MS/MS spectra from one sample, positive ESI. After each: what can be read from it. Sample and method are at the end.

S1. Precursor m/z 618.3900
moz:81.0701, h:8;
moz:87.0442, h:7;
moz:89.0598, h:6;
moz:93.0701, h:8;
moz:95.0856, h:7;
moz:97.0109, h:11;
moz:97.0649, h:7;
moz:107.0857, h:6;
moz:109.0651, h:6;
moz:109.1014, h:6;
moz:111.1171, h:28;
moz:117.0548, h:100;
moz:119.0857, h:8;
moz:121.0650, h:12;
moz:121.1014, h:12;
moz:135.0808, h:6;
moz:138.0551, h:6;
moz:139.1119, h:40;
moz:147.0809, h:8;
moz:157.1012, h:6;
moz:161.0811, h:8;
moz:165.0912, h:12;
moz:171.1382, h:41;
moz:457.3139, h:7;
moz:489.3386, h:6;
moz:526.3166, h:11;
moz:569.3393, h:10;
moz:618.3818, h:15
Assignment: Small ions: 171.1382 C10H19O2+, 165.0912 C10H13O2+, 161.0811 C7H13O4+, 157.1012 C12H13+, 139.1119 C9H15O+, 138.0551 C7H8NO2+, 135.0808 C9H11O+, 121.1014 C9H13+, 121.0650 C8H9O+, 119.0857 C9H11+, 117.0548 C5H9O3+, 111.1171 C8H15+, 109.1014 C8H13+, 109.0651 C7H9O+, 107.0857 C8H11+, 97.0649 C6H9O+, 95.0856 C7H11+, 93.0701 C7H9+, 89.0598 C4H9O2+, 87.0442 C4H7O2+, 81.0701 C6H9+. Tentative formulas, best first: C37H52N3O5+ 0.14. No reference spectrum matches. It comes off at 10.2 min.

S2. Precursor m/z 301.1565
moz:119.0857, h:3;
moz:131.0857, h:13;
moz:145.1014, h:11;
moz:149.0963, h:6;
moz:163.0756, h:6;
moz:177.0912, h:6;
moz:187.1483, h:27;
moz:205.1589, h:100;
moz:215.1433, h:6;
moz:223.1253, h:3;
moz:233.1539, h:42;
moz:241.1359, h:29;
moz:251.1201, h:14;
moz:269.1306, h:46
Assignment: Neutral losses: CH4O to 269.1306, C2H4O2 to 241.1359. Tentative formulas, best first: C15H26O4P+ 0.75. Top candidate: [M+H]+ of C15H25O4P. Assuming C15H26O4P+: main product ions: 269.1306 C14H22O3P+, 215.1433 C15H19O+, 205.1589 C14H21O+, 187.1483 C14H19+, 149.0963 C10H13O+, 145.1014 C11H13+, 131.0857 C10H11+. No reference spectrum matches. It comes off at 10.3 min.

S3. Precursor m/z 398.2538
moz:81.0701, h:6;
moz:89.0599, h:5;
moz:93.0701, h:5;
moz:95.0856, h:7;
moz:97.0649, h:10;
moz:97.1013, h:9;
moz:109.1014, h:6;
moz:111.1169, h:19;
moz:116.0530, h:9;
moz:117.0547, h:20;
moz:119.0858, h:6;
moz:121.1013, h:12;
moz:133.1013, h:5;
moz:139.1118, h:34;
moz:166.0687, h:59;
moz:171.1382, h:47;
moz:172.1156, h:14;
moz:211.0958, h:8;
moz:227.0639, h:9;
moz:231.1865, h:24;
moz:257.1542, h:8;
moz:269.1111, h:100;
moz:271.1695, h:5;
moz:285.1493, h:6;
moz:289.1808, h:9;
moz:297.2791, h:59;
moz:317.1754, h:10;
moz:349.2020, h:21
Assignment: The ion is C21H36NO6+. This scan alone may not settle the call. Some main peaks are unassigned, so the spectrum may be mixed. It comes off at 10.3 min.

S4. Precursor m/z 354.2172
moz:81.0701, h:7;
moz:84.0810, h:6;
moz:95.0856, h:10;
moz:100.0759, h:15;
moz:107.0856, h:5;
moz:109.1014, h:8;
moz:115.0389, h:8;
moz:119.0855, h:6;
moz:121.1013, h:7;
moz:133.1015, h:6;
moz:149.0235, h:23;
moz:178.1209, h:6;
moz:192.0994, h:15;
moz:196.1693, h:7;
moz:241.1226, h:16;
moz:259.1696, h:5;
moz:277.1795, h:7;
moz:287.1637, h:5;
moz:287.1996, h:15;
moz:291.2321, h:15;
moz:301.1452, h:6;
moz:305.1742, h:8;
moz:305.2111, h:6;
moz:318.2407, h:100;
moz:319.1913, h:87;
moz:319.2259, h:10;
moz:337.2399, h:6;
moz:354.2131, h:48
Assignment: Neutral losses: HCl to 318.2407. Small ions: 133.1015 C10H13+, 121.1013 C9H13+, 119.0855 C9H11+, 115.0389 C5H7O3+, 109.1014 C8H13+, 107.0856 C8H11+, 100.0759 C5H10NO+, 95.0856 C7H11+, 84.0810 C5H10N+, 81.0701 C6H9+. Formula: undetermined. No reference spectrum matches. It comes off at 10.4 min.

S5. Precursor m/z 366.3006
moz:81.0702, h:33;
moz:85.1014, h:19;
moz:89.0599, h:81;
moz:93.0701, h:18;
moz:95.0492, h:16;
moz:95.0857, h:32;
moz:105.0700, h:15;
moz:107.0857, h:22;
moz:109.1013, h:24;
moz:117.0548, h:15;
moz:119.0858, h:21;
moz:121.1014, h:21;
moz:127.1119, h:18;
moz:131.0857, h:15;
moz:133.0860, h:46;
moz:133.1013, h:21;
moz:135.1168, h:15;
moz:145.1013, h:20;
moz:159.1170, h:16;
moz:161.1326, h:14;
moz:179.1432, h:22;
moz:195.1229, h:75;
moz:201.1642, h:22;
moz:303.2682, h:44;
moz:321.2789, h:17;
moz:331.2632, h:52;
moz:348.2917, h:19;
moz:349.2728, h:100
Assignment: The ion is C22H40NO3+. It comes off at 10.4 min.
Peak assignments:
81.0702 C6H9+
85.1014 C6H13+
93.0701 C7H9+
95.0492 C6H7O+
95.0857 C7H11+
105.0700 C8H9+
107.0857 C8H11+
109.1013 C8H13+
117.0548 C5H9O3+
119.0858 C9H11+
121.1014 C9H13+
127.1119 C8H15O+
131.0857 C10H11+
133.1013 C10H13+
135.1168 C10H15+
145.1013 C11H13+
159.1170 C12H15+
161.1326 C12H17+
179.1432 C12H19O+
201.1642 C15H21+
303.2682 C21H35O+ (loss of CH5NO2)
321.2789 C21H37O2+ (loss of CH3NO)
331.2632 C22H35O2+ (loss of H2O + NH3)

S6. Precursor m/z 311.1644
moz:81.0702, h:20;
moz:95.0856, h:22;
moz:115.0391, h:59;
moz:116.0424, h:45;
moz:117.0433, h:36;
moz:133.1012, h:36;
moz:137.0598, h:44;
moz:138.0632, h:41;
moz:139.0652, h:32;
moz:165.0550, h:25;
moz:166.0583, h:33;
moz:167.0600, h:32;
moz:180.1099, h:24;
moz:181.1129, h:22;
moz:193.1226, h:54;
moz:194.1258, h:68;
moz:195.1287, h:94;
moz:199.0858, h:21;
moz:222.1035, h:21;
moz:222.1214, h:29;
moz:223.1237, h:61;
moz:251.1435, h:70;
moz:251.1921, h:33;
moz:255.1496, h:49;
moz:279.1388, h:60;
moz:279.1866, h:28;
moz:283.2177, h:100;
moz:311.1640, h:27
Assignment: Ion formula probably C20H23O3+. Some main peaks are unassigned, so the spectrum may be mixed. It comes off at 10.5 min.

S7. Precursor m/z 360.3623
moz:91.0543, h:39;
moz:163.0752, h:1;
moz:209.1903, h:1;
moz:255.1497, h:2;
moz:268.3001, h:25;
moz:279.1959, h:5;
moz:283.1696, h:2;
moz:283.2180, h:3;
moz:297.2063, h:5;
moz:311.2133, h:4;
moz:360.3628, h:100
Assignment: Likely Cetalkonium, CCCCCCCCCCCCCCCC[N+](C)(C)Cc1ccccc1 or a close isomer (C25H46N, [M]+). Class: Benzene and substituted derivatives. This scan alone may not settle the call. It comes off at 10.5 min.
Ranked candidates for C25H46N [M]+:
87% Cetalkonium, CCCCCCCCCCCCCCCC[N+](C)(C)Cc1ccccc1
13% something else
Peak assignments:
91.0543 C7H7+
268.3001 C18H38N+ (loss of C7H8)
360.3628 precursor

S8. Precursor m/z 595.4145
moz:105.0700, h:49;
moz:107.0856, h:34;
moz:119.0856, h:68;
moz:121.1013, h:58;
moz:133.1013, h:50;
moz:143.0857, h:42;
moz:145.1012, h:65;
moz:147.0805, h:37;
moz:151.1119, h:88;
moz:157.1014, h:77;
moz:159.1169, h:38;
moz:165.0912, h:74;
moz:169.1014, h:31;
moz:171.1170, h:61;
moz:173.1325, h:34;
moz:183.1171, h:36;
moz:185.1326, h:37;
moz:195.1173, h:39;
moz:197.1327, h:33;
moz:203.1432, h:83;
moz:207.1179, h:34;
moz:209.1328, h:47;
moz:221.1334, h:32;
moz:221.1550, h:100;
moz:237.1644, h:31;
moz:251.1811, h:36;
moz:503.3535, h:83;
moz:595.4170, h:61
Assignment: Small ions: 173.1325 C13H17+, 171.1170 C13H15+, 169.1014 C13H13+, 165.0912 C10H13O2+, 159.1169 C12H15+, 157.1014 C12H13+, 151.1119 C10H15O+, 145.1012 C11H13+, 143.0857 C11H11+, 133.1013 C10H13+, 121.1013 C9H13+, 119.0856 C9H11+, 107.0856 C8H11+, 105.0700 C8H9+. Formula: undetermined. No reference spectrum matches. It comes off at 10.5 min.

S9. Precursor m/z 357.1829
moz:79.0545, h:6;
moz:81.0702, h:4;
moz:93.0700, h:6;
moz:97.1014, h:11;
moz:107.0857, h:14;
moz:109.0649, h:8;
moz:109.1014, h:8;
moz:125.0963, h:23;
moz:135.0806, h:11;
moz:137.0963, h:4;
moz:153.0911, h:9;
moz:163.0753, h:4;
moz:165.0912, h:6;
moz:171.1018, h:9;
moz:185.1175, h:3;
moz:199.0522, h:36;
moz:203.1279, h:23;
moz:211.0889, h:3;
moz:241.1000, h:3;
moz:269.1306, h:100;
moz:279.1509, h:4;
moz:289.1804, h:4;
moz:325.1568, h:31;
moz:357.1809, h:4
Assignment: Neutral losses: CH4O to 325.1568. Tentative formulas, best first: C18H30O5P+ 0.62; C19H30ClO4+ 0.11. Top candidate: [M+H]+ of C18H29O5P. Assuming C18H30O5P+: fragment formulas: 325.1568 C17H26O4P+, 269.1306 C14H22O3P+, 199.0522 C9H12O3P+, 165.0912 C10H13O2+, 153.0911 C9H13O2+, 135.0806 C9H11O+, 125.0963 C8H13O+, 109.1014 C8H13+, 109.0649 C7H9O+, 107.0857 C8H11+, 97.1014 C7H13+, 93.0700 C7H9+, 79.0545 C6H7+. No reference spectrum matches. It comes off at 10.6 min.

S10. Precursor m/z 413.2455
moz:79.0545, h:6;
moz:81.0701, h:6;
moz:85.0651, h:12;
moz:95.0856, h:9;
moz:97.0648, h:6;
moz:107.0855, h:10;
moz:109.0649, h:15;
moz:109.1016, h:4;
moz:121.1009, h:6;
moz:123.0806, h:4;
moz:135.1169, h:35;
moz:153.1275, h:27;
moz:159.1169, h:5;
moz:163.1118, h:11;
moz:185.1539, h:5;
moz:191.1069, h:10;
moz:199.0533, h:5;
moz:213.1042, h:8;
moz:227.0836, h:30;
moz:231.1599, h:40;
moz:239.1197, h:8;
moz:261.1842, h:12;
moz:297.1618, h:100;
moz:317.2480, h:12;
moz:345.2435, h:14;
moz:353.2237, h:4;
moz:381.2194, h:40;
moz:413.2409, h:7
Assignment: Ion formula probably C24H38KO3+. Another ion of the same compound would help confirm this. It comes off at 11.2 min.
Peak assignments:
79.0545 C6H7+
81.0701 C6H9+
85.0651 C5H9O+
95.0856 C7H11+
97.0648 C6H9O+
107.0855 C8H11+
109.0649 C7H9O+
109.1016 C8H13+
121.1009 C9H13+
123.0806 C8H11O+
135.1169 C10H15+
153.1275 C10H17O+
159.1169 C12H15+
163.1118 C11H15O+
185.1539 C11H21O2+
191.1069 C12H15O2+
213.1042 C13H18K+
227.0836 C13H16KO+
239.1197 C15H20K+
297.1618 C18H26KO+
317.2480 C21H33O2+ (loss of C3H5KO)
345.2435 C22H33O3+ (loss of C2H5K)
353.2237 C22H34KO+ (loss of C2H4O2)
381.2194 C23H34KO2+ (loss of CH4O)
413.2409 precursor

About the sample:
Source given for the study: Ocean Environmental Samples
Acquired on: Q Exactive
Method: Q Exactive LC-MS
Project: 220420 PlumesBlooms EnvMetabOrbi
